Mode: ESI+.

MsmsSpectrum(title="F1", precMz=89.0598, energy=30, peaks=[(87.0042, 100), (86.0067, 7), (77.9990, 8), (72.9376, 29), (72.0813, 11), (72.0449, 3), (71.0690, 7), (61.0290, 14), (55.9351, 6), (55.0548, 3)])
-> Composition C4H9O2+; not identified further. This scan alone may not settle the call. Some main peaks are unassigned, so the spectrum may be mixed. Retention time: 3.4 min.

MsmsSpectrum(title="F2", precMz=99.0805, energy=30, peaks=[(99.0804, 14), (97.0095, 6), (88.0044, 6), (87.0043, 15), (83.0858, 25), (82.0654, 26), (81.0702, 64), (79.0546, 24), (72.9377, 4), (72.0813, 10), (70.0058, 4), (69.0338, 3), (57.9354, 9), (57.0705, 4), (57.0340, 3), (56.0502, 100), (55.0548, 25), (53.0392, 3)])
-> Composition C6H11O+; not identified further. The spectrum may be mixed. Retention time: 3.4 min.

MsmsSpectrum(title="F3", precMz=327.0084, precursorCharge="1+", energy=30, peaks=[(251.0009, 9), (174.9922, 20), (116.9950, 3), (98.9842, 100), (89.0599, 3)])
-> Tentative composition C9H19Cl3O4P+. (p = 0.80). Retention time: 3.5 min.
Chance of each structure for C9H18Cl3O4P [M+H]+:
Tris(2-chloropropyl) phosphate, CC(Cl)COP(=O)(OCC(C)Cl)OCC(C)Cl 19%
Tris(1-chloro-2-propyl)phosphate, CC(CCl)OP(=O)(OC(C)CCl)OC(C)CCl 17%
bis(1-chloropropan-2-yl) 2-chloropropyl phosphate, CC(Cl)COP(=O)(OC(C)CCl)OC(C)CCl 6%
1-chloropropan-2-yl bis(2-chloropropyl) phosphate, CC(Cl)COP(=O)(OCC(C)Cl)OC(C)CCl 4%
Tris(3-chloropropyl) phosphate, O=P(OCCCCl)(OCCCCl)OCCCCl 4%
not listed 50%

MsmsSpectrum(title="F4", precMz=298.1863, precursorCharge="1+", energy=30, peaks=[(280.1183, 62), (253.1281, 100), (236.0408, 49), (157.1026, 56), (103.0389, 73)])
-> Likely formula C12H24O7 ([M+NH4]+, ion C12H28NO7+). This scan alone may not settle the call. (p = 0.91). Retention time: 3.5 min.
Assigned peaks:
253.1281 = C10H21O7+ (loss of C2H7N)
103.0389 = C4H7O3+
Chance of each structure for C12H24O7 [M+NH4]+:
CCOC(=O)COCCOCCOCCOCCO 43%
not listed 57%

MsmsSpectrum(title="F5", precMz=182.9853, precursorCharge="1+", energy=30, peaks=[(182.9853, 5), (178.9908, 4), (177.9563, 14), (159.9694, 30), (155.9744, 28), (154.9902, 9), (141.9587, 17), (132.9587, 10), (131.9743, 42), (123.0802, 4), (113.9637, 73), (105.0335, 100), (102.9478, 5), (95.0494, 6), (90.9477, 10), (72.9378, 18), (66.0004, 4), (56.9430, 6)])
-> Likely inorganic or metal-containing ion. (p = 0.80). Retention time: 3.5 min.

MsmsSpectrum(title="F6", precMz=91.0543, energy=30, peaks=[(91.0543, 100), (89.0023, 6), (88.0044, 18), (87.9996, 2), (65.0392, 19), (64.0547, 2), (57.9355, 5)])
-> Tentative composition C7H7+. This scan alone may not settle the call. The spectrum may be mixed. Retention time: 3.5 min.

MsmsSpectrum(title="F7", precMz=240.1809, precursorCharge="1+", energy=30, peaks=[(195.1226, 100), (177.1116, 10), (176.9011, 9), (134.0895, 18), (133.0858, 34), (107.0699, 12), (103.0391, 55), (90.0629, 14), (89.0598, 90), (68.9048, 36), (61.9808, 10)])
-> Tentatively 3,6,9,12-Tetraoxatetradecan-1-ol, CCOCCOCCOCCOCCO (C10H22O5, [M+NH4]+). Likely class: Organooxygen compounds. (p = 0.70). Retention time: 3.5 min.
Assigned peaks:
195.1226 = C8H19O5+ (loss of C2H7N)
177.1116 = C8H17O4+ (loss of C2H9NO)
107.0699 = C4H11O3+
103.0391 = C4H7O3+
89.0598 = C4H9O2+
Chance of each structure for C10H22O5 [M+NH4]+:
3,6,9,12-Tetraoxatetradecan-1-ol, CCOCCOCCOCCOCCO 70%
not listed 30%

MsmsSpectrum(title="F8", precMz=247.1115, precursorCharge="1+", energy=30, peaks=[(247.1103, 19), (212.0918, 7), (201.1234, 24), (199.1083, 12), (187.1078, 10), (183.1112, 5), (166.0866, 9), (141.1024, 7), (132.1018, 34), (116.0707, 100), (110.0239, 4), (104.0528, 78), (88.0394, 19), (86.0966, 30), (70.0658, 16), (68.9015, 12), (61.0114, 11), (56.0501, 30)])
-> [M+H]+ of C10H18N2O3S; a weak lead is Methionylproline, CSCCC(N)C(=O)N1CCCC1C(=O)O or something close to it. Likely class: Carboxylic acids and derivatives. (p = 0.69). Retention time: 3.5 min.
Assigned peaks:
247.1103 = C10H19N2O3S+ (precursor)
201.1234 = C9H17N2O3+ (loss of CH2S)
199.1083 = C9H15N2O3+ (loss of CH4S)
187.1078 = C8H15N2O3+ (loss of C2H4S)
166.0866 = C9H12NO2+ (loss of CH7NOS)
141.1024 = C7H13N2O+
132.1018 = C6H14NO2+
116.0707 = C5H10NO2+
104.0528 = C4H10NS+
88.0394 = C3H6NO2+
86.0966 = C5H12N+
70.0658 = C4H8N+
61.0114 = C2H5S+
56.0501 = C3H6N+
Chance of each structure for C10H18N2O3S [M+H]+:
Methionylproline, CSCCC(N)C(=O)N1CCCC1C(=O)O 69%
not listed 31%

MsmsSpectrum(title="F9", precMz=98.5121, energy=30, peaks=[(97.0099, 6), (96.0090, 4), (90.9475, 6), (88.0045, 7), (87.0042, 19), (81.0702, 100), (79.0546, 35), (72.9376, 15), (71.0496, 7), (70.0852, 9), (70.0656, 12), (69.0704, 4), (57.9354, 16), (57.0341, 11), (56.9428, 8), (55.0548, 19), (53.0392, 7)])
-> No annotation. Retention time: 3.5 min.

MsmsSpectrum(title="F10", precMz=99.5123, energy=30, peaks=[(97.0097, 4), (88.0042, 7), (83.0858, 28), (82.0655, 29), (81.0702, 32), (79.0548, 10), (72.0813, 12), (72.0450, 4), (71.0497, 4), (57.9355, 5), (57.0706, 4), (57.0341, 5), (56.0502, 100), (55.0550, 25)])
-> No annotation. The spectrum may be mixed. Retention time: 3.5 min.

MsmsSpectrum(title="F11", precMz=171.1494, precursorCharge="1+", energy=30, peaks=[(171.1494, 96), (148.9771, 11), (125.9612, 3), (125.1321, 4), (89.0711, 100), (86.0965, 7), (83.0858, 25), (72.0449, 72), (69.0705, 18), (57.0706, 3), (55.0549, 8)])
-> Likely formula C9H18N2O ([M+H]+, ion C9H19N2O+). (p = 0.89). Retention time: 3.6 min.
Assigned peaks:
171.1494 = C9H19N2O+ (precursor)
89.0711 = C3H9N2O+ (loss of C6H10)
86.0965 = C5H12N+ (loss of C4H7NO)
83.0858 = C6H11+ (loss of C3H8N2O)
72.0449 = C3H6NO+ (loss of C6H13N)
69.0705 = C5H9+
55.0549 = C4H7+
Chance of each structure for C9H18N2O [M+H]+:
3-Cyclohexyl-1,1-dimethylurea, CN(C)C(=O)NC1CCCCC1 27%
not listed 73%

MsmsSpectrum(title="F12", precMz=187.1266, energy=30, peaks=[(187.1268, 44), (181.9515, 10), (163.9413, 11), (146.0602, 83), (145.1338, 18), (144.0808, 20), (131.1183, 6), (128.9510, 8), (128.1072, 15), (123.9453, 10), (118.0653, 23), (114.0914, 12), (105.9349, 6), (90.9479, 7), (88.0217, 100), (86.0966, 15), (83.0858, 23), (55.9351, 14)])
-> Composition C9H19N2S+; not identified further. This scan alone may not settle the call. Some main peaks are unassigned, so the spectrum may be mixed. Retention time: 3.6 min.

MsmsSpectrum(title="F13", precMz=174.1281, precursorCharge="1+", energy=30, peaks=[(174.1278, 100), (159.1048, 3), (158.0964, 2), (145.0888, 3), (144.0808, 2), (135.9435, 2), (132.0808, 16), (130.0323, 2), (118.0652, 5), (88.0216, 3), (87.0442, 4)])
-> Tentatively 2,2,4-Trimethyl-1,2-dihydroquinoline, CC1=CC(C)(C)Nc2ccccc21 (C12H15N, [M+H]+). Likely class: Quinolines and derivatives. (p = 0.65). Retention time: 3.6 min.
Assigned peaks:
174.1278 = C12H16N+ (precursor)
159.1048 = C11H13N+•
158.0964 = C11H12N+ (loss of CH4)
145.0888 = C10H11N+•
144.0808 = C10H10N+ (loss of C2H6)
132.0808 = C9H10N+ (loss of C3H6)
118.0652 = C8H8N+ (loss of C4H8)
Chance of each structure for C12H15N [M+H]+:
2,2,4-Trimethyl-1,2-dihydroquinoline, CC1=CC(C)(C)Nc2ccccc21 65%
not listed 35%

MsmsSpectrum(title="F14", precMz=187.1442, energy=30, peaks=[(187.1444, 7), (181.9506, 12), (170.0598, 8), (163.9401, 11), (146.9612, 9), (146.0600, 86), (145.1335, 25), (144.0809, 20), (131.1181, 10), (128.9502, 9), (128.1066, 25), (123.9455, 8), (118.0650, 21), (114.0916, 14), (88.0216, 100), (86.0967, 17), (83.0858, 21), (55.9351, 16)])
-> Composition C9H19N2O2+; not identified further. May be an in-source fragment. Some main peaks are unassigned, so the spectrum may be mixed. The spectrum may be mixed. Retention time: 3.7 min.

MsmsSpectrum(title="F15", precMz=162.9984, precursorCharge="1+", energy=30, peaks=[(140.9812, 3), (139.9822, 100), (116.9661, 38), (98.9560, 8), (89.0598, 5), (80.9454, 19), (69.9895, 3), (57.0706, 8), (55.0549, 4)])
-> Likely inorganic or metal-containing ion. (p = 0.80) The spectrum may be mixed. Retention time: 3.7 min.

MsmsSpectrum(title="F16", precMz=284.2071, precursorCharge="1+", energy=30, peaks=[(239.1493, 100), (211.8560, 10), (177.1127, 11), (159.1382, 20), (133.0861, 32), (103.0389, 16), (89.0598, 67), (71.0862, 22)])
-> Likely formula C12H26O6 ([M+NH4]+, ion C12H30NO6+). Likely class: Organooxygen compounds. This scan alone may not settle the call. (p = 0.86). Retention time: 3.7 min.
Assigned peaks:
239.1493 = C10H23O6+ (loss of C2H7N)
159.1382 = C9H19O2+
103.0389 = C4H7O3+
89.0598 = C4H9O2+
71.0862 = C5H11+
Chance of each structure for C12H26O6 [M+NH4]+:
3,6,9,12,15-Pentaoxaheptadecan-1-ol, CCOCCOCCOCCOCCOCCO 49%
not listed 51%

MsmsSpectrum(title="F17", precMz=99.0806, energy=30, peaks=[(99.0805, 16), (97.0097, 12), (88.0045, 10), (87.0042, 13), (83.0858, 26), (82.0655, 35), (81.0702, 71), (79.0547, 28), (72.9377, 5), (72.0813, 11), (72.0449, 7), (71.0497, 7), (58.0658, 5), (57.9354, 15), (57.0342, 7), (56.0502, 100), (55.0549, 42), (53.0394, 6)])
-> Composition C6H11O+; not identified further. The spectrum may be mixed. Retention time: 3.7 min.

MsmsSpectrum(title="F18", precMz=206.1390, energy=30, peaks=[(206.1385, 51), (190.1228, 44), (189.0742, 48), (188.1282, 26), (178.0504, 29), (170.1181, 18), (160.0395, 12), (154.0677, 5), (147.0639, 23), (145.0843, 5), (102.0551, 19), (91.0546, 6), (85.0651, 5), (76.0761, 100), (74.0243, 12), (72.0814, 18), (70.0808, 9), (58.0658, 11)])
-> Tentatively Dexpanthenol, CC(C)(CO)C(O)C(=O)NCCCO (C9H19NO4, [M+H]+). (p = 0.67). Retention time: 3.7 min.
Assigned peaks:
206.1385 = C9H20NO4+ (precursor)
188.1282 = C9H18NO3+ (loss of H2O)
170.1181 = C9H16NO2+ (loss of 2 H2O)
102.0551 = C4H8NO2+
91.0546 = C7H7+
85.0651 = C5H9O+
76.0761 = C3H10NO+
74.0243 = C2H4NO2+
72.0814 = C4H10N+
58.0658 = C3H8N+
Chance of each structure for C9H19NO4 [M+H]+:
Dexpanthenol, CC(C)(CO)C(O)C(=O)NCCCO 67%
not listed 33%

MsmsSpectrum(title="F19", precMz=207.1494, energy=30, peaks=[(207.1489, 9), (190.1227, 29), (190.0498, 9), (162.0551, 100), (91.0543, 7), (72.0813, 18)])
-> Likely formula C12H18N2O ([M+H]+, ion C12H19N2O+). Some main peaks are unassigned, so the spectrum may be mixed. Retention time: 3.7 min.

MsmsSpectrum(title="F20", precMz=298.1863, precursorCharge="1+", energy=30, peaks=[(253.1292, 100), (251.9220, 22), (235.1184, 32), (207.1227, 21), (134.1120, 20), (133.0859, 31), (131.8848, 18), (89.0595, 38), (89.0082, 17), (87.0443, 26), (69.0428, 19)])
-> Likely formula C12H24O7 ([M+NH4]+, ion C12H28NO7+). This scan alone may not settle the call. (p = 0.91). Retention time: 3.8 min.
Assigned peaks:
253.1292 = C10H21O7+ (loss of C2H7N)
235.1184 = C10H19O6+ (loss of C2H9NO)
207.1227 = C9H19O5+ (loss of C3H9NO2)
89.0595 = C4H9O2+
87.0443 = C4H7O2+
Chance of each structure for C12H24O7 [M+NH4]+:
CCOC(=O)COCCOCCOCCOCCO 43%
not listed 57%

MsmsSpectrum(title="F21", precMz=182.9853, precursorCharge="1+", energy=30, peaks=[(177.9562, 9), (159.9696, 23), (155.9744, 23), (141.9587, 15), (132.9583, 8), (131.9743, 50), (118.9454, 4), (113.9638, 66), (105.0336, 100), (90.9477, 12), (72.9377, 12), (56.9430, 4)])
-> Likely inorganic or metal-containing ion. (p = 0.80). Retention time: 3.8 min.

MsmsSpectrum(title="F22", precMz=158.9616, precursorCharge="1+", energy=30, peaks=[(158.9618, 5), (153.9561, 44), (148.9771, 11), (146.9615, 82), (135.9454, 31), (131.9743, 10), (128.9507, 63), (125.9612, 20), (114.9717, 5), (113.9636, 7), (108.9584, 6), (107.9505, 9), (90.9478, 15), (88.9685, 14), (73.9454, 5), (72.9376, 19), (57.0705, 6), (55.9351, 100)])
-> Likely inorganic or metal-containing ion. (p = 0.80). Retention time: 3.8 min.

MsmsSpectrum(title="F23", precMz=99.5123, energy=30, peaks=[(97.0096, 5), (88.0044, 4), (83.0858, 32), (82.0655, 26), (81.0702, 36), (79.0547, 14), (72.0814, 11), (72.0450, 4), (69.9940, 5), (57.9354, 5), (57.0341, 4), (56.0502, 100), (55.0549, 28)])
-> Not annotated. The spectrum may be mixed. Retention time: 3.8 min.

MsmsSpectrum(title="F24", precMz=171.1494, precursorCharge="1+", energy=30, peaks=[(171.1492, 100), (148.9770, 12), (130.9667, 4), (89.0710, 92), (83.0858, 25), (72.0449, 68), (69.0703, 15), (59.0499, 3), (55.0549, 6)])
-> Likely formula C9H18N2O ([M+H]+, ion C9H19N2O+). (p = 0.89). Retention time: 3.9 min.
Assigned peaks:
171.1492 = C9H19N2O+ (precursor)
89.0710 = C3H9N2O+ (loss of C6H10)
83.0858 = C6H11+ (loss of C3H8N2O)
72.0449 = C3H6NO+ (loss of C6H13N)
69.0703 = C5H9+
55.0549 = C4H7+
Chance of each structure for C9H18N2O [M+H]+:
3-Cyclohexyl-1,1-dimethylurea, CN(C)C(=O)NC1CCCCC1 28%
not listed 72%

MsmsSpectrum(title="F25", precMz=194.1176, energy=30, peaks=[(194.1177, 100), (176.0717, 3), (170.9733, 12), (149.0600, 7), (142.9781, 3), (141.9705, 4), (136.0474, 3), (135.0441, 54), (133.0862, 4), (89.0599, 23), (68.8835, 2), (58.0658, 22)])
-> Neutral losses: C2H7N to 149.0600, C3H9N to 135.0441. Small ions: 89.0599 C4H9O2+. Possible markers: 89.0599 (polyethylene glycol unit). Retention time: 3.9 min.

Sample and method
Mass spectrometer: Thermo Scientific Q Exactive Plus
